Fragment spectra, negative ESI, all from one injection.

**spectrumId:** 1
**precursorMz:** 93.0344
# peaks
93.034[100] C6H5O- precursor|75.024[6]|67.019[1]|65.039[34] C5H5- loss of CO|65.014[2]
//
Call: Tentatively Phenol, Oc1ccccc1 (C6H6O, [M-H]-). Confidence 0.62. Collision energy 50.
Candidates for C6H6O [M-H]-, with the chance of each: Phenol, Oc1ccccc1 0.62; cyclopenta-2,4-dien-1-ylidenemethanol, OC=C1C=CC=C1 0.07; none of these 0.31

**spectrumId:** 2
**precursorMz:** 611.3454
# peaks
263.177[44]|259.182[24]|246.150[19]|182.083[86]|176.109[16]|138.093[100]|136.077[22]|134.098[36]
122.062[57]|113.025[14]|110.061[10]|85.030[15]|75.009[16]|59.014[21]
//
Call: Low-mass fragments fit 138.093 C8H12NO-, 136.077 C8H10NO-, 113.025 C5H5O3-, 110.061 C6H8NO-, 85.030 C4H5O2-, 75.009 C2H3O3-, 59.014 C2H3O2-. No confident formula. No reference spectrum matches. Collision energy 50.

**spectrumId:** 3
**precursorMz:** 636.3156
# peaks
242.079[21] C7H17NO6P-|224.069[40] C7H15NO5P-|205.160[100] C14H21O-|168.043[37] C4H11NO4P-|157.086[11] C8H13O3-|152.995[30] C3H6O5P-|139.112[12] C9H15O-|129.055[15] C6H9O3-
111.045[30] C6H7O2-|99.045[19] C5H7O2-|95.050[25] C6H7O-|83.050[72] C5H7O-|81.034[12] C5H5O-|78.959[82] O3P-
//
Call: A weak lead: PS 23:2;O2, C29H52NO12P, [M-H]-. Confidence 0.57. Collision energy 50.

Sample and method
Source given for the study: Homo sapiens
Data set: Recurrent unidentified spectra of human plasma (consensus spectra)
